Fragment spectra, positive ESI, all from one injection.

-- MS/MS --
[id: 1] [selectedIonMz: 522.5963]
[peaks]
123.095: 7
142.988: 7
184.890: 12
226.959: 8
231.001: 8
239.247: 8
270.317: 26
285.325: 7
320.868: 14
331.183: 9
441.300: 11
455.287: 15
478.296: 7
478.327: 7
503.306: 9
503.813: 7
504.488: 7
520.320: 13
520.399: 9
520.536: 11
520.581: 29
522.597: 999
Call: Best ion formula, uncertain: C36H76N+. It comes off at 647 s.

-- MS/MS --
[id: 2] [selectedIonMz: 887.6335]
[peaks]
158.964: 121
209.036: 106
226.954: 100
279.053: 98 C13H11O7+
287.120: 94
313.277: 94 C19H37O3+
441.305: 111
455.268: 102
455.311: 999
456.322: 623
467.411: 96
480.549: 102
494.563: 253
495.564: 119
496.576: 121
522.599: 208
583.883: 108
749.430: 117
818.575: 98
840.508: 119
857.100: 128
879.167: 104
Call: Best ion formula, uncertain: C54H88NaO8+. A better scan would help confirm this. It comes off at 659 s.

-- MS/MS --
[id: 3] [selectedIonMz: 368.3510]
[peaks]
98.095: 35 C6H12N+
136.078: 32
184.891: 34
187.070: 36
197.978: 32
217.811: 40
223.160: 34
252.853: 31
252.886: 31
280.025: 36
282.313: 682 C19H40N+ loss of C4H6O2
283.319: 137
308.328: 200 C21H42N+ loss of C2H4O2
309.336: 37
324.326: 40 C21H42NO+ loss of C2H4O
325.333: 32
326.340: 362 C21H44NO+ loss of C2H2O
327.343: 78
328.359: 43
366.185: 52
366.325: 46
368.351: 999 C23H46NO2+ (precursor)
Call: Best ion formula, uncertain: C23H46NO2+. It comes off at 673 s.

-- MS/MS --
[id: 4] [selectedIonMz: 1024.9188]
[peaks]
111.115: 67 C8H15+
158.965: 68
226.950: 99
265.974: 61
276.045: 61
291.106: 70
335.251: 64
341.217: 74
362.925: 106
414.383: 65
430.920: 107
439.216: 64
494.565: 999 C34H72N+
495.572: 353
505.887: 60
623.425: 90
835.772: 67 C53H103O6+
839.495: 83
899.560: 67
988.882: 67
997.746: 61
1021.689: 78
Call: Best ion formula, uncertain: C66H122NO6+. A better scan would help confirm this. It comes off at 672 s.

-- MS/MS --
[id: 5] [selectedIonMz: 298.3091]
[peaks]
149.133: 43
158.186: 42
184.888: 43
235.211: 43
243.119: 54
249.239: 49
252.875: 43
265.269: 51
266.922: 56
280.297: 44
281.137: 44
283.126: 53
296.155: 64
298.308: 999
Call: Best ion formula, uncertain: C19H40NO+. A better scan would help confirm this. It comes off at 628 s.

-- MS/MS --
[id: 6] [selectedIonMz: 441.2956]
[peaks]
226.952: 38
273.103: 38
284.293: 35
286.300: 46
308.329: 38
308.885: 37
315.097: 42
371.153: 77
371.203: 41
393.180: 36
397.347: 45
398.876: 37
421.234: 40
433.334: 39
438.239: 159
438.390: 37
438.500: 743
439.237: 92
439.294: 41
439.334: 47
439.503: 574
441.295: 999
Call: Best ion formula, uncertain: C26H42NaO4+. A better scan would help confirm this. Much of the strong signal is not assigned to this ion. It comes off at 662 s.

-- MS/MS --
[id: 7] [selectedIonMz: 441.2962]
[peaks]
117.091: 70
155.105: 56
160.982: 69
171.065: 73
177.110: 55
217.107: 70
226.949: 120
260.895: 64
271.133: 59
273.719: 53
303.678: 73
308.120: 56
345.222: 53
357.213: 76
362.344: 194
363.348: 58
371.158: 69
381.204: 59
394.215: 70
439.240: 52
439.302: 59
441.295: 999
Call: Best ion formula, uncertain: C26H42NaO4+. A better scan would help confirm this. It comes off at 632 s.

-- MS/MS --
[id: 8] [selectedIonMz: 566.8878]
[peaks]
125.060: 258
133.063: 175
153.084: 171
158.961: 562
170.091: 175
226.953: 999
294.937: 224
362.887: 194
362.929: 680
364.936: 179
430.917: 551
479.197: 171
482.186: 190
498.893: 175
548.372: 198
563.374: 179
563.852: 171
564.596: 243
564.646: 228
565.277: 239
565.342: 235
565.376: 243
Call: Likely inorganic or metal-containing ion. A better scan would help confirm this. It comes off at 668 s.

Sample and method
Source: Cyanobacteria
Instrument: maXis
Study design: A library of chromatographic fractions from cyanobacteria collections was profiled by LC-MS/MS for molecular networking and natural product discovery. Runs are plate-well fractions plus DMSO and solvent blanks; no treatment comparison is designed.
Preparation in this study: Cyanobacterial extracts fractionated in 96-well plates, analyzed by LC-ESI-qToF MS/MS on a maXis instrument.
Method: LC-ESI-qToF MS/MS, maXis
Dataset: Cyanobacteria
